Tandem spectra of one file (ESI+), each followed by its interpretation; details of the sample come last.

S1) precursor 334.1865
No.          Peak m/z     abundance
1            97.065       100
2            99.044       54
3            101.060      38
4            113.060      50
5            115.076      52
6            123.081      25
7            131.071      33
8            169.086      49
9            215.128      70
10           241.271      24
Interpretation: Tentative composition C15H28NO7+. This spectrum alone may not be enough to confirm it. RT = 772 s.
Peak assignments: 97.065 C6H9O+ | 99.044 C5H7O2+ | 101.060 C5H9O2+ | 113.060 C6H9O2+ | 115.076 C6H11O2+ | 123.081 C8H11O+ | 131.071 C6H11O3+ | 169.086 C9H13O3+ | 215.128 C11H19O4+

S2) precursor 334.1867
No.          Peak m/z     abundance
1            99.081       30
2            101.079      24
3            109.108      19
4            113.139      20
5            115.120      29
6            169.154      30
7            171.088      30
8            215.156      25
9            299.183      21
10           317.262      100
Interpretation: Small ions: 171.088 C6H11N4O2+, 99.081 C6H11O+. RT = 823 s

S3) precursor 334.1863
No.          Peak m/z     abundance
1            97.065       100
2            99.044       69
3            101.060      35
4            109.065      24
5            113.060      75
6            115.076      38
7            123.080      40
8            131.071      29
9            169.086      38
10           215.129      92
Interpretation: Likely formula C15H24O7 ([M+NH4]+, ion C15H28NO7+). A better scan would help confirm this. RT = 792 s.
Peak assignments: 97.065 C6H9O+ | 99.044 C5H7O2+ | 101.060 C5H9O2+ | 109.065 C7H9O+ | 113.060 C6H9O2+ | 115.076 C6H11O2+ | 123.080 C8H11O+ | 131.071 C6H11O3+ | 169.086 C9H13O3+ | 215.129 C11H19O4+

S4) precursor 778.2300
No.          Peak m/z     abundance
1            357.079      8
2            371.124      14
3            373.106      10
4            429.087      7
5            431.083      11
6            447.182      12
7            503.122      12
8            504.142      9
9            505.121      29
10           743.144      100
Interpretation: Likely siloxane background ion. A better scan would help confirm this. RT = 827 s

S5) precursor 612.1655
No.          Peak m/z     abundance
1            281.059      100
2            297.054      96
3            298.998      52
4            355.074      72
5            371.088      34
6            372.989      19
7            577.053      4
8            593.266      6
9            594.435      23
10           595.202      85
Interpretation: Likely siloxane background ion. A better scan would help confirm this. RT = 841 s

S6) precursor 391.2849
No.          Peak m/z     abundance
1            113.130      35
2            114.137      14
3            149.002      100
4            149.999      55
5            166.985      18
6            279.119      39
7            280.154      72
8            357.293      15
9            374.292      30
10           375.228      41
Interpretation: Tentative composition C24H39O4+. A better scan would help confirm this. Much of the strong signal is not assigned to this ion. RT = 783 s

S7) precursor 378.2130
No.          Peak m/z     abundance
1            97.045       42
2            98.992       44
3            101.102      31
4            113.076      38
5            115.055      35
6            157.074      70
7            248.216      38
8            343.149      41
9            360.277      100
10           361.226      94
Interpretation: Ion formula C17H32NO8+; adduct and structure open. A better scan would help confirm this. Much of the strong signal is not assigned to this ion. RT = 772 s

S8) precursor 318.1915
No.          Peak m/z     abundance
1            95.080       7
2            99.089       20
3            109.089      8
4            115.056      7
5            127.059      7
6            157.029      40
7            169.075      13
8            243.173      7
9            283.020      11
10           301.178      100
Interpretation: Ion formula C15H28NO6+; adduct and structure open. A better scan would help confirm this. Much of the strong signal is not assigned to this ion. RT = 801 s

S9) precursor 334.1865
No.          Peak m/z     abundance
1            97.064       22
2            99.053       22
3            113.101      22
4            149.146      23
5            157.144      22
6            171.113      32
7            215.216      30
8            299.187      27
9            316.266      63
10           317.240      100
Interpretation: Small ions: 171.113 C8H15N2O2+, 157.144 C7H17N4+. RT = 805 s

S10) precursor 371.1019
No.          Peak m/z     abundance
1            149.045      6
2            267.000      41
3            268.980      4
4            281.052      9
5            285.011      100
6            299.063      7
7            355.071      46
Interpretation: Likely siloxane background ion. A better scan would help confirm this. RT = 834 s

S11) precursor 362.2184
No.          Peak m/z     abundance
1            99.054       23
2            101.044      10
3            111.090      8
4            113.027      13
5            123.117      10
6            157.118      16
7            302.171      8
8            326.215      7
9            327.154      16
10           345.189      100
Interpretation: Ion formula C17H32NO7+; adduct and structure open. A better scan would help confirm this. RT = 806 s

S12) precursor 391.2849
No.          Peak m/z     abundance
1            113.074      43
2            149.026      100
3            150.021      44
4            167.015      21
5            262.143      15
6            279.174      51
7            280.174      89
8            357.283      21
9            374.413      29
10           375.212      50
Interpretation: Tentative composition C24H39O4+. Much of the strong signal is not assigned to this ion. RT = 800 s

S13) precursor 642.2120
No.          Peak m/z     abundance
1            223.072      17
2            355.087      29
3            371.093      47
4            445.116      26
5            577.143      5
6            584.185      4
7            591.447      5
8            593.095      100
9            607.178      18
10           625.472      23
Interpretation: Likely siloxane background ion. A better scan would help confirm this. RT = 796 s

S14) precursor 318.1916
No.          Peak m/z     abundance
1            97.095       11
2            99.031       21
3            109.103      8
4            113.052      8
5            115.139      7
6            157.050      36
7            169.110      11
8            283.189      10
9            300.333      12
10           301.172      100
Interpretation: Ion formula C15H28NO6+; adduct and structure open. A better scan would help confirm this. Much of the strong signal is not assigned to this ion. RT = 768 s

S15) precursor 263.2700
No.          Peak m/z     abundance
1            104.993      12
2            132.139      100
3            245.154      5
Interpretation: Tentative composition C14H35N2O2+. RT = 819 s.
Peak assignments: 132.139 C7H18NO+

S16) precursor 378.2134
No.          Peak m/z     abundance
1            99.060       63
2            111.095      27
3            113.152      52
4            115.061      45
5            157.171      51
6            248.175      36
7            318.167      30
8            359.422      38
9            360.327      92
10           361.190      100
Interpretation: Tentative composition C17H32NO8+. A better scan would help confirm this. RT = 822 s

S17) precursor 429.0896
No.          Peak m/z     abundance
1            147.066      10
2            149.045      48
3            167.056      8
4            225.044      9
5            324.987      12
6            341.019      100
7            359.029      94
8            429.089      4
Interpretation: Likely siloxane background ion. RT = 837 s

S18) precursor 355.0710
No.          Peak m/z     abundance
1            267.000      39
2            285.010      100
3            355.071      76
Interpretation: Likely siloxane background ion. RT = 839 s

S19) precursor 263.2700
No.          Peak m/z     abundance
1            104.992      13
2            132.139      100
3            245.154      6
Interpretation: Tentative composition C14H35N2O2+. RT = 769 s.
Peak assignments: 132.139 C7H18NO+

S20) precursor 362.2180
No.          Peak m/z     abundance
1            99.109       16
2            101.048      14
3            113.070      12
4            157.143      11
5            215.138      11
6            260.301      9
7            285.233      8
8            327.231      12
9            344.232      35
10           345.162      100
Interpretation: Ion formula C17H32NO7+; adduct and structure open. A better scan would help confirm this. Much of the strong signal is not assigned to this ion. RT = 774 s

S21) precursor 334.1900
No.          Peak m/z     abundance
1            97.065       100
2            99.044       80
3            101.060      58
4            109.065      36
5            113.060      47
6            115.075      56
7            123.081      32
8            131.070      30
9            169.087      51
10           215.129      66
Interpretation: Small ions: 169.087 C9H13O3+, 131.070 C6H11O3+, 123.081 C8H11O+, 115.075 C6H11O2+, 113.060 C6H9O2+, 109.065 C7H9O+, 101.060 C5H9O2+, 99.044 C5H7O2+, 97.065 C6H9O+. RT = 781 s

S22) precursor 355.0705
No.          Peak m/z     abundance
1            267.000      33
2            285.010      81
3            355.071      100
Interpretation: Likely siloxane background ion. RT = 787 s

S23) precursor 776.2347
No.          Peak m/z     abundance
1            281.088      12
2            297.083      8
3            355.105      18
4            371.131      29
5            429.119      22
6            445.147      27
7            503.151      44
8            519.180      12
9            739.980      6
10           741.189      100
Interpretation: Likely siloxane background ion. A better scan would help confirm this. RT = 837 s

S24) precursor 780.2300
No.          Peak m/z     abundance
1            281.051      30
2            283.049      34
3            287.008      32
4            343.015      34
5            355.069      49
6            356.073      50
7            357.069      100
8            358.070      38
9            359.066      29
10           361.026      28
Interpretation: No confident match or formula. RT = 829 s

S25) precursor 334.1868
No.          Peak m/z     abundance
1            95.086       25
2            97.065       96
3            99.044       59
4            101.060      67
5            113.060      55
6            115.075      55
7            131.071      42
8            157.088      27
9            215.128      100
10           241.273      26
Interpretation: Tentative composition C15H28NO7+. This spectrum alone may not be enough to confirm it. RT = 813 s.
Peak assignments: 95.086 C7H11+ | 97.065 C6H9O+ | 99.044 C5H7O2+ | 101.060 C5H9O2+ | 113.060 C6H9O2+ | 115.075 C6H11O2+ | 131.071 C6H11O3+ | 215.128 C11H19O4+

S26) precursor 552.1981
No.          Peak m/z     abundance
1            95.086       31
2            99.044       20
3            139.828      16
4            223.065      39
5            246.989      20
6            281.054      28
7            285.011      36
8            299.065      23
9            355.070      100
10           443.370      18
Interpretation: Small ions: 99.044 C5H7O2+, 95.086 C7H11+. RT = 842 s

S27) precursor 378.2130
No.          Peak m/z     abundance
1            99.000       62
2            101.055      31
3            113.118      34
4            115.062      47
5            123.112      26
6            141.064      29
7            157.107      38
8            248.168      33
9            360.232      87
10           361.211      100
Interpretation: Ion formula C17H32NO8+; adduct and structure open. A better scan would help confirm this. RT = 781 s

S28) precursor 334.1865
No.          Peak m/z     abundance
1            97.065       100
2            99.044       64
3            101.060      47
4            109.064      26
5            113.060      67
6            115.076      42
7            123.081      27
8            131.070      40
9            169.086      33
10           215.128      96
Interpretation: Tentative composition C15H28NO7+. This spectrum alone may not be enough to confirm it. RT = 804 s.
Peak assignments: 97.065 C6H9O+ | 99.044 C5H7O2+ | 101.060 C5H9O2+ | 109.064 C7H9O+ | 113.060 C6H9O2+ | 115.076 C6H11O2+ | 123.081 C8H11O+ | 131.070 C6H11O3+ | 169.086 C9H13O3+ | 215.128 C11H19O4+

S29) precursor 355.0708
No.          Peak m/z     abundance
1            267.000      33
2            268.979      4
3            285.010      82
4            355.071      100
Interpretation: Likely siloxane background ion. RT = 829 s

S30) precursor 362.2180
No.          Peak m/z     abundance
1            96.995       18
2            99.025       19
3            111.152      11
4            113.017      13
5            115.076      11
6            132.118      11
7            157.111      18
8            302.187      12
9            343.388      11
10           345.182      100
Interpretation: Ion formula C17H32NO7+; adduct and structure open. A better scan would help confirm this. Much of the strong signal is not assigned to this ion. RT = 782 s

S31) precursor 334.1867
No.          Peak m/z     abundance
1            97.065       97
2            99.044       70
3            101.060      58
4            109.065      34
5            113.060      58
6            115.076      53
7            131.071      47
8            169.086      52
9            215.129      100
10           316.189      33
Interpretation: Tentative composition C15H28NO7+. This spectrum alone may not be enough to confirm it. RT = 822 s.
Peak assignments: 97.065 C6H9O+ | 99.044 C5H7O2+ | 101.060 C5H9O2+ | 109.065 C7H9O+ | 113.060 C6H9O2+ | 115.076 C6H11O2+ | 131.071 C6H11O3+ | 169.086 C9H13O3+ | 215.129 C11H19O4+

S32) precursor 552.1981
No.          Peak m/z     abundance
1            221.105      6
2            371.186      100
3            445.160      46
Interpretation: Likely siloxane background ion. A better scan would help confirm this. RT = 842 s

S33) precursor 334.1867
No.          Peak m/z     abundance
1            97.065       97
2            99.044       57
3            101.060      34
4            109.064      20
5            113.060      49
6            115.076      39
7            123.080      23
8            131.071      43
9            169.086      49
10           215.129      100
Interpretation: Tentative composition C15H28NO7+. This spectrum alone may not be enough to confirm it. RT = 844 s.
Peak assignments: 97.065 C6H9O+ | 99.044 C5H7O2+ | 101.060 C5H9O2+ | 113.060 C6H9O2+ | 115.076 C6H11O2+ | 123.080 C8H11O+ | 131.071 C6H11O3+ | 169.086 C9H13O3+ | 215.129 C11H19O4+

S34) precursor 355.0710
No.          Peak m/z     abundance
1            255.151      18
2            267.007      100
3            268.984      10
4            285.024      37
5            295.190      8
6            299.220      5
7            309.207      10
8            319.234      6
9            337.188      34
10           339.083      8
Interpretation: Likely siloxane background ion. A better scan would help confirm this. RT = 840 s

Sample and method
MS platform: LTQ Velos ETD
Method: LC-MS/MS lipidomics, positive mode
Run type: blank
Data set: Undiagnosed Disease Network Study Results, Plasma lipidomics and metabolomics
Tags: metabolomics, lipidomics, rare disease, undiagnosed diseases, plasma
